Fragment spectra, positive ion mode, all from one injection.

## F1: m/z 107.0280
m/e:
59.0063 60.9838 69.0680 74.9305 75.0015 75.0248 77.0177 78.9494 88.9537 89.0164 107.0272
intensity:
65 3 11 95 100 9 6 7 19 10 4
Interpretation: Precursor loses H2O to 89.0164, CH4O to 75.0015. tR 7.2 min.

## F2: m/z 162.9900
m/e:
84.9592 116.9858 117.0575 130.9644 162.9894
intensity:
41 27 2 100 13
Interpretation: Reads as inorganic or metal-containing ion. tR 7.2 min.

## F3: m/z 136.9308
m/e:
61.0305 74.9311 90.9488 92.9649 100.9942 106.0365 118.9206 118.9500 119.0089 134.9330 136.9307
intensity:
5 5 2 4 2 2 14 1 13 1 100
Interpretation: Reads as inorganic or metal-containing ion. tR 7.4 min.

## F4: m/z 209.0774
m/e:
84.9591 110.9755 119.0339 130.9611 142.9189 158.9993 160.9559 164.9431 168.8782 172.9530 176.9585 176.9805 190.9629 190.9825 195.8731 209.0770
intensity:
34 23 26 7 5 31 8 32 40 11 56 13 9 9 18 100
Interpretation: Best ion formula, uncertain: C9H14NaO4+. This ion alone may not settle the call. Some main peaks are unassigned, so the spectrum may be mixed. tR 7.4 min.

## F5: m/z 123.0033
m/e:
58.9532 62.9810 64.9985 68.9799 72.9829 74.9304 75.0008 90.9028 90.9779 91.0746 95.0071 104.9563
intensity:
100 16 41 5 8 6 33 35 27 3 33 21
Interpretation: Precursor loses CO to 95.0071, CH4O to 90.9779, CH4S to 75.0008. tR 7.6 min.

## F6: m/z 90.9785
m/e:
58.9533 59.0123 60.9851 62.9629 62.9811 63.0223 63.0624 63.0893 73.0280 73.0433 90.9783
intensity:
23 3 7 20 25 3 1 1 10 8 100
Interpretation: Reads as inorganic or metal-containing ion. tR 7.4 min.

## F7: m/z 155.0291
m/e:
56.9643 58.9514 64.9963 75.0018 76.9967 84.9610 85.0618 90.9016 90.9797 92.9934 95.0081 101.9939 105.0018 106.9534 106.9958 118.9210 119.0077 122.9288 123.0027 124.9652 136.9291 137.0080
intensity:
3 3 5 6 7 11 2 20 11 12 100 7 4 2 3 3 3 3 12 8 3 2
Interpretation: Precursor loses CH4O to 123.0027, C2H4O2 to 95.0081. tR 7.3 min.

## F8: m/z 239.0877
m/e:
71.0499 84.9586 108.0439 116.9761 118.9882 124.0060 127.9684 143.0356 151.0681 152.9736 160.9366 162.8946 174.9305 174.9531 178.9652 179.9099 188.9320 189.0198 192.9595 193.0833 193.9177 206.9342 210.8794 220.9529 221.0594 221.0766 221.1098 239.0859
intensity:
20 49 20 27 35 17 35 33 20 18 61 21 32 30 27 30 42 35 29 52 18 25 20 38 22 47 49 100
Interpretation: Precursor loses H2O to 221.0766, CH2O2 to 193.0833. tR 7.2 min.

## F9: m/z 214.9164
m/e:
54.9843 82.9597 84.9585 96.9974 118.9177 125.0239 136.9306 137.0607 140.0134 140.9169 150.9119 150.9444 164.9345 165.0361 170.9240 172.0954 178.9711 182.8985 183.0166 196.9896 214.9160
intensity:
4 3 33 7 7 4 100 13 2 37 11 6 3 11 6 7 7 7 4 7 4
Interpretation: Reads as inorganic or metal-containing ion. tR 7.2 min.

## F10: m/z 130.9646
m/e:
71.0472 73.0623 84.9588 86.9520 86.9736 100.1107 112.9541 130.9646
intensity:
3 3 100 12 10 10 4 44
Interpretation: Precursor loses CO2 to 86.9736, CH2O2 to 84.9588. tR 7.2 min.

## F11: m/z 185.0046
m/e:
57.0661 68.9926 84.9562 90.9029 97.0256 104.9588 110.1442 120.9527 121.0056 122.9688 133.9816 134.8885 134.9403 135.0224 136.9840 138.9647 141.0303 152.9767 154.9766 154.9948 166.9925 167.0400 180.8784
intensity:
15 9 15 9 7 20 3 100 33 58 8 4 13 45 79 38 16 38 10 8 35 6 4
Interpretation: Reads as inorganic or metal-containing ion. A better scan would help confirm this. tR 7.6 min.

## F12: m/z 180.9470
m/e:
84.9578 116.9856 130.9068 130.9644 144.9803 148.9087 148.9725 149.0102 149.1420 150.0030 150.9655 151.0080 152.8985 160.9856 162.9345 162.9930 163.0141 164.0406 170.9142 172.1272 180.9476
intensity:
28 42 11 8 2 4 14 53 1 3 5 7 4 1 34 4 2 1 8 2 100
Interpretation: Reads as inorganic or metal-containing ion. tR 7.7 min.

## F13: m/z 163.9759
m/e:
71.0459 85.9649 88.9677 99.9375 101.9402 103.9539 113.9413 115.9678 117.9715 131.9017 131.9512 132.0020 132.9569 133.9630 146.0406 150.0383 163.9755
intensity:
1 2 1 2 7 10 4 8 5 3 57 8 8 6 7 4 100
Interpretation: Reads as inorganic or metal-containing ion. tR 7.7 min.

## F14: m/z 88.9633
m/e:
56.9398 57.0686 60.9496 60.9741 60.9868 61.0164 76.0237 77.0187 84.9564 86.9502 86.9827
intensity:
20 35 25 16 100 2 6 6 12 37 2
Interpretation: Reads as inorganic or metal-containing ion. tR 7.6 min.

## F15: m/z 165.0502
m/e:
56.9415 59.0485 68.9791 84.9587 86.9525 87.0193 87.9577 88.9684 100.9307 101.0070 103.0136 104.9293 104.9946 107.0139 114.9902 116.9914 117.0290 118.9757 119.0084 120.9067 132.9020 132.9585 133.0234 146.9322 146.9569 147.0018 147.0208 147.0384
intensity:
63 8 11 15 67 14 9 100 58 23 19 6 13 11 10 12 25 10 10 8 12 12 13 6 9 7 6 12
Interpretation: Precursor loses H2O to 147.0384, CH4O to 133.0234, C2H6O to 119.0084. tR 7.7 min.

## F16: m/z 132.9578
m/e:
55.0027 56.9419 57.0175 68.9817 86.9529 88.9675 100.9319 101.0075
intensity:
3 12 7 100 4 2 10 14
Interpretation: Reads as inorganic or metal-containing ion. tR 7.3 min.

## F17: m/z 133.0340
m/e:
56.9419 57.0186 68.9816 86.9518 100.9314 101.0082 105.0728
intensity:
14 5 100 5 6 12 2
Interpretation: Probably not a sample metabolite as such: magnesium adduct ion, MgC3H9O4+. tR 7.5 min.

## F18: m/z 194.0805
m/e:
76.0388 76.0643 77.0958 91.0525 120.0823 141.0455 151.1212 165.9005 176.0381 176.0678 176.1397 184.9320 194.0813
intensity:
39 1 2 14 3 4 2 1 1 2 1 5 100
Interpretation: Likely formula C10H11NO3 ([M+H]+, ion C10H12NO3+). A better scan would help confirm this. tR 7.1 min.
Peaks: 76.0388: C2H6NO2+; 194.0813: C10H12NO3+ precursor
Ranked candidates for C10H11NO3 [M+H]+: Phenylacetylglycine, O=C(O)CNC(=O)Cc1ccccc1, p=20%; none of these, p=80%

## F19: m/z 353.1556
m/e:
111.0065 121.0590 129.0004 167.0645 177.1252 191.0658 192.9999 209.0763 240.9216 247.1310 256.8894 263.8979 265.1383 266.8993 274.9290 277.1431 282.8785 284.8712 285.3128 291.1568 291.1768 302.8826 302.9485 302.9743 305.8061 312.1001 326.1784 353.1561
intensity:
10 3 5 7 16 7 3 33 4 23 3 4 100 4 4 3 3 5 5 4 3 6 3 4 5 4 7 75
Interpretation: Precursor loses C6H8O6 to 177.1252. Ranked ion formulas (unconfirmed): C16H26NaO7+ (score 0.11, explains 49%). tR 7.7 min.

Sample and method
Organism: Mus musculus
Acquired on: 6545 Q-TOF LC/MS
Sample metadata: health: healthy; treatment: untreated; extract: chloroform-methanol-water (1:3:1); material: bronchoalveolar lavage fluid; latitude and longitude as deposited: 40.00 N, 83.02 W
Project: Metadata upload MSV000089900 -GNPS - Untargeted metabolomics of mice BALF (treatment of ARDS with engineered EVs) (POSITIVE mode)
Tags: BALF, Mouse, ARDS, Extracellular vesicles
